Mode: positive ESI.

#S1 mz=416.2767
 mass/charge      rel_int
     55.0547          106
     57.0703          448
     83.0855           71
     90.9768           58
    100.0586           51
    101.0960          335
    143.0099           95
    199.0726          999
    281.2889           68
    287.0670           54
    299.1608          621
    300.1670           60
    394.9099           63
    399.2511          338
Likely Tri(butoxyethyl)phosphate, CCCCOCCOP(=O)(OCCOCCCC)OCCOCCCC (C18H39O7P, [M+NH4]+). Retention 5.2 min.
Chance of each structure for C18H39O7P [M+NH4]+: Tri(butoxyethyl)phosphate, CCCCOCCOP(=O)(OCCOCCCC)OCCOCCCC (77%) | tris[2-(2-methylpropoxy)ethyl] phosphate, CC(C)COCCOP(=O)(OCCOCC(C)C)OCCOCC(C)C (8%) | none of these (15%)

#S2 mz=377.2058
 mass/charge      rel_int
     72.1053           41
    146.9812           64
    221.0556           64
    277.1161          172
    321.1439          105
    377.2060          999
Ion C16H35NaO6P+, likely [M+Na]+ of C16H35O6P; structure open. Retention 5.2 min.
Chance of each structure for C16H35O6P [M+Na]+: 2-(2-dodecoxyethoxy)ethyl dihydrogen phosphate, CCCCCCCCCCCCOCCOCCOP(=O)(O)O (37%) | CCCCOCCOP(OCCOCC)OCCOCCCC (in silico) (4%) | none of these (59%)

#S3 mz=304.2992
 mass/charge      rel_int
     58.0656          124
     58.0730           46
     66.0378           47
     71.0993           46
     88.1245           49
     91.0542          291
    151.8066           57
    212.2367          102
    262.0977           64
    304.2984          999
Tentatively Benzododecinium, CCCCCCCCCCCC[N+](C)(C)Cc1ccccc1 or a related isomer (C21H38N, [M]+). The call may need more than this one scan. Retention 5.0 min.
Chance of each structure for C21H38N [M]+: Benzododecinium, CCCCCCCCCCCC[N+](C)(C)Cc1ccccc1 (54%) | none of these (46%)

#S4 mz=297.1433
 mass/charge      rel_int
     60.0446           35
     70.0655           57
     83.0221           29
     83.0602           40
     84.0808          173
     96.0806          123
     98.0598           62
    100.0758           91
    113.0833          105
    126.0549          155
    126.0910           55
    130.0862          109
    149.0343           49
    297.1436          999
Ion C14H21N2O5+, likely [M+H]+ of C14H20N2O5; structure open. This scan alone may not settle the call. Retention 3.7 min.
Chance of each structure: CC(=O)NC(CCCCn1ccc(=O)c(O)c1C)C(=O)O as [M+H]+ (in silico) (5%) | CC(=O)NC(CCCC[n+]1cc(O)cc(CO)c1)C(=O)O as [M]+ (5%) | CC(=O)NC(CCCCn1cc(O)c(=O)cc1C)C(=O)O as [M+H]+ (in silico) (4%) | none of these (86%)

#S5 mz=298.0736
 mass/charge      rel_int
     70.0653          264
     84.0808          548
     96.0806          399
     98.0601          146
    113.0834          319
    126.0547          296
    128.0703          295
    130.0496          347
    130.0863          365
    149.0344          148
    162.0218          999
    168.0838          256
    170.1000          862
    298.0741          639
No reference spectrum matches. Tentative formulas, best first: C13H16NO5S+ (88% of fragment height). If right, neutral C13H15NO5S, [M+H]+. Low-mass fragments fit 130.0863 C6H12NO2+, 130.0496 C5H8NO3+, 96.0806 C6H10N+, 84.0808 C5H10N+, 70.0653 C4H8N+. Possible markers: 84.0808 (lysine or pipecolate immonium), 70.0653 (proline immonium). Retention 3.6 min.

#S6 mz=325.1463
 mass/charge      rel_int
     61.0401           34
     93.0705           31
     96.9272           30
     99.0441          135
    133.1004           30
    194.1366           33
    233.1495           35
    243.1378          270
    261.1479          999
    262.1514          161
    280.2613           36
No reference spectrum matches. Tentative formulas, best first: C17H25O4S+ (63% of fragment height). Low-mass fragments fit 99.0441 C5H7O2+. Retention 3.5 min.

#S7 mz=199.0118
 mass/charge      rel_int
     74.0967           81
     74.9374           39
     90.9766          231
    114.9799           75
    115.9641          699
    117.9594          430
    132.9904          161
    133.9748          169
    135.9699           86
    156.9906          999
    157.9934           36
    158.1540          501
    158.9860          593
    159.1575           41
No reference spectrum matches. Formula: undetermined. Retention 5.3 min.

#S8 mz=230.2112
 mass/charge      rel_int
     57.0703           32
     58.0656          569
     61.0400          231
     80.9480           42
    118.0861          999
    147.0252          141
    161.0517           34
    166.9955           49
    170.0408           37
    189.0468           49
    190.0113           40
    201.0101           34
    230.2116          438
Ion formula probably C13H28NO2+. The call may need more than this one scan. Retention 3.5 min.
Chance of each structure for C13H28NO2 [M]+: (2-methoxy-2-oxoethyl)-dimethyl-octylazanium, CCCCCCCC[N+](C)(C)CC(=O)OC (18%) | none of these (82%)

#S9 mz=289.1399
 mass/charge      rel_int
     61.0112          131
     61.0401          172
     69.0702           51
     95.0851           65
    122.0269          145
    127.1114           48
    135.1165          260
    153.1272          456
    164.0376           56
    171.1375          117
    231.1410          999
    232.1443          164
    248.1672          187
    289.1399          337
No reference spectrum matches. Formula: undetermined. Low-mass fragments fit 153.1272 C10H17O+, 135.1165 C10H15+, 95.0851 C7H11+, 69.0702 C5H9+. Retention 3.4 min.

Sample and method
Organism: Rattus norvegicus
Mass spectrometer: Q Exactive
Preparation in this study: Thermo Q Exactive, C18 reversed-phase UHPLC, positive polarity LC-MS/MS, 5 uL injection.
Method: C18 RP-UHPLC, Q Exactive, positive mode
Material: urine
Keywords: Urine, Plasma, metabolomics
